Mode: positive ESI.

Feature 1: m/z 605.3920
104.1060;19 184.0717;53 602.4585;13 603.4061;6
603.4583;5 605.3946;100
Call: Tentative composition C30H58N2O8P+. This scan alone may not settle the call. Observed at 560 s.

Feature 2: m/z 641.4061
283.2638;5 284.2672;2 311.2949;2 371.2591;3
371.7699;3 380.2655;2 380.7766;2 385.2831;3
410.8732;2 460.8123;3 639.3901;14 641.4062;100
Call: Tentative composition C36H58NaO8+. This scan alone may not settle the call. Observed at 506 s.

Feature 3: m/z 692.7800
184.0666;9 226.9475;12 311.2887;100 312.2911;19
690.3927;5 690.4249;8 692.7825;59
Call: Reads as inorganic or metal-containing ion. This scan alone may not settle the call. Observed at 590 s.

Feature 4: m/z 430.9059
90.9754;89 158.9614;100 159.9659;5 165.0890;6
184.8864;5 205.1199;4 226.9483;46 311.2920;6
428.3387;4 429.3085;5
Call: Reads as inorganic or metal-containing ion. Observed at 609 s.

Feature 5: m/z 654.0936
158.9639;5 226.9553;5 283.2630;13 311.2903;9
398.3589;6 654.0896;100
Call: Reads as inorganic or metal-containing ion. This scan alone may not settle the call. Observed at 570 s.

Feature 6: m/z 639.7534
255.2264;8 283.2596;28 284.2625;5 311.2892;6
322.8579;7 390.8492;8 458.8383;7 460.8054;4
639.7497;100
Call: Reads as inorganic or metal-containing ion. This scan alone may not settle the call. Observed at 570 s.

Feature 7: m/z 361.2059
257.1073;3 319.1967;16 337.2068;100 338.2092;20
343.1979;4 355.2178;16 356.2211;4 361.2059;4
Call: Candidate ion formulas, none certain: C19H29N4OS+, score 0.12. Precursor loses C2H2O to 319.1967. Observed at 481 s.

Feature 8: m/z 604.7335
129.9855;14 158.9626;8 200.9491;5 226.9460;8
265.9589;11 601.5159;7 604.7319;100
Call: Reads as inorganic or metal-containing ion. Observed at 611 s.

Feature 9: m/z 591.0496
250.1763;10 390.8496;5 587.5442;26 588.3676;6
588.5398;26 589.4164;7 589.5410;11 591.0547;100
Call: Reads as inorganic or metal-containing ion. This scan alone may not settle the call. Observed at 566 s.

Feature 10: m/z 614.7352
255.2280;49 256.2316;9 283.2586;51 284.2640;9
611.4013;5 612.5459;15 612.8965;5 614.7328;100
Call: Reads as inorganic or metal-containing ion. This scan alone may not settle the call. Observed at 591 s.

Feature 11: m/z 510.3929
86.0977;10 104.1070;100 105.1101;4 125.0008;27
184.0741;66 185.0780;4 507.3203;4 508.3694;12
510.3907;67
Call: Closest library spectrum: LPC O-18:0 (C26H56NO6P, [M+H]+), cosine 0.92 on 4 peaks; too weak to name it. Candidate ion formulas, none certain: C26H57NO6P+, score 0.72. Top candidate: [M+H]+ of C26H56NO6P. Under C26H57NO6P+: assigned ions: 184.0741 C5H15NO4P+, 125.0008 C2H6O4P+, 104.1070 C5H14NO+, 86.0977 C5H12N+. Observed at 437 s.

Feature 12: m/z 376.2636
86.0616;20 117.0692;27 119.0853;37 [C9H11+] 131.0855;30 [C10H11+]
143.0858;9 [C11H11+] 145.1019;100 [C11H13+] 146.1055;8 157.0987;7
159.1175;48 [C12H15+] 160.1232;9 185.1347;14 290.8972;10
308.9071;10 376.2650;17 [C26H34NO+ (precursor)]
Call: Composition C26H34NO+; not identified further. This scan alone may not settle the call. Observed at 449 s.

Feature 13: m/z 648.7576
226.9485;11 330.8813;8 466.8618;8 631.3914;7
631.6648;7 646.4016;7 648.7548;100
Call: Reads as inorganic or metal-containing ion. Observed at 598 s.

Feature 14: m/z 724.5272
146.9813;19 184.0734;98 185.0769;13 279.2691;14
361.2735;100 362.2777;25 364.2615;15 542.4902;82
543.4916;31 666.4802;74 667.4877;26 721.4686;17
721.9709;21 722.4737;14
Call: Composition C41H75NO7P+; not identified further. Observed at 510 s.

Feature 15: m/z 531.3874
102.0912;4 311.2960;33 [C20H39O2+] 312.2996;6 408.3491;3
531.3877;100 [C27H56NaO8+ (precursor)]
Call: Ion C27H56NaO8+, likely [M+Na]+ of C27H56O8; structure open. Class: Organooxygen compounds. This ion alone may not settle the call. Observed at 454 s.

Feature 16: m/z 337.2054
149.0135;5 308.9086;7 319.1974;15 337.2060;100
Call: Tentative composition C19H30ClN2O+. This scan alone may not settle the call. Observed at 483 s.

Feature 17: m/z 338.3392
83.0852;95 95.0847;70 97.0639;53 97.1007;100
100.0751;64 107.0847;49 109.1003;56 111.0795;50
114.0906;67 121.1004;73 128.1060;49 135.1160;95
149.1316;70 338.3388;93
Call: No confident match or formula. Observed at 550 s.

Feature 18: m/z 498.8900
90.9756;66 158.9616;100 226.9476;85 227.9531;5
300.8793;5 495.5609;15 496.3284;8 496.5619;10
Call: Reads as inorganic or metal-containing ion. Observed at 606 s.

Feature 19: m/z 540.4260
102.0935;7 104.1084;8 [C5H14NO+] 123.1171;18 [C9H15+] 124.1217;4
184.0741;28 [C9H12O4+•] 283.2638;25 [C18H35O2+] 284.2644;4 340.3222;100 [C21H42NO2+]
341.3271;19 355.3293;3 366.3357;5 538.3873;5
540.4245;28 [C31H58NO6+ (precursor)]
Call: Ion C31H58NO6+, likely [M+H]+ of C31H57NO6; structure open. Class: Fatty Acyls. This scan alone may not settle the call. Observed at 446 s.
Candidates for C31H57NO6 [M+H]+, with the chance of each: CCCCCCCCCCCCCCCC(=O)OCCN1C(C)(C)CC(OC(=O)CCC(=O)O)CC1(C)C (in silico) 0.18; something else 0.82

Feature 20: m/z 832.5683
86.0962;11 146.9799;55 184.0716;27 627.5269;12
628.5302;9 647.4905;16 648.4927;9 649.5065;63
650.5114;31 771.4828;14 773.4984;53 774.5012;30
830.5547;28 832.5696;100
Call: Precursor loses C3H9N to 773.4984. Observed at 563 s.

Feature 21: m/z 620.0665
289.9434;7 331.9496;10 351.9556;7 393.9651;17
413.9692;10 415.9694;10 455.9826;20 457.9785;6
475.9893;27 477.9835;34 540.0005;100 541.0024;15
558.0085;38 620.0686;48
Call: Reads as inorganic or metal-containing ion. Observed at 560 s.

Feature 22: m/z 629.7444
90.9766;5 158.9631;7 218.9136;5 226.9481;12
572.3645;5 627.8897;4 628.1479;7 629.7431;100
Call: Reads as inorganic or metal-containing ion. Observed at 588 s.

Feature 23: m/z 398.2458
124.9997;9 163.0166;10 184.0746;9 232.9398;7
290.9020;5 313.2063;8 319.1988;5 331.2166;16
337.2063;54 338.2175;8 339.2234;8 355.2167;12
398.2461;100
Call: Composition C26H33NNaO+; not identified further. This ion alone may not settle the call. Observed at 452 s.

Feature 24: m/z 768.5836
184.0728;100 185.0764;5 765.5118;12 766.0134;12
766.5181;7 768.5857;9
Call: Tentative composition C44H81NO7P+. Class: Glycerophospholipids. What was isolated is the M+2 isotope of that ion. Observed at 527 s.

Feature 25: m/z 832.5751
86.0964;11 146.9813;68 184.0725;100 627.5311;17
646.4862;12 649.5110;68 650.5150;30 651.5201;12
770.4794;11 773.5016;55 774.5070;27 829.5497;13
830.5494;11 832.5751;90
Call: Tentative composition C46H82NNaO8P+. What was isolated is the M+2 isotope of that ion. Observed at 539 s.

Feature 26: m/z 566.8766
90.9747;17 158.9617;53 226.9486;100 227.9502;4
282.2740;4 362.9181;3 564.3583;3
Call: Reads as inorganic or metal-containing ion. Observed at 600 s.

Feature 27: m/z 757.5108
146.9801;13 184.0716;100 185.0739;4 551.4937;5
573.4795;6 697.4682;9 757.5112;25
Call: Tentative composition C40H74N2O9P+. This scan alone may not settle the call. Observed at 565 s.

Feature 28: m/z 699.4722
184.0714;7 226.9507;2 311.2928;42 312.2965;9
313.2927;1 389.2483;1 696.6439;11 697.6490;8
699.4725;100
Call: Tentative composition C37H68N2O8P+. This scan alone may not settle the call. Observed at 540 s.

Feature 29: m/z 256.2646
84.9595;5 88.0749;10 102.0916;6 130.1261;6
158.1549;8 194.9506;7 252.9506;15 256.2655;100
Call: Composition C16H34NO+; not identified further. This scan alone may not settle the call. Observed at 463 s.

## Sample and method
Sample origin: Mus musculus
Mass spectrometer: impact
Preparation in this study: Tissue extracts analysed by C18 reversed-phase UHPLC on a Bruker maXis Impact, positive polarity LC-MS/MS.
Run details: material: uterus; treatment: GBS colonization; method: C18 RP-UHPLC positive maXis Impact
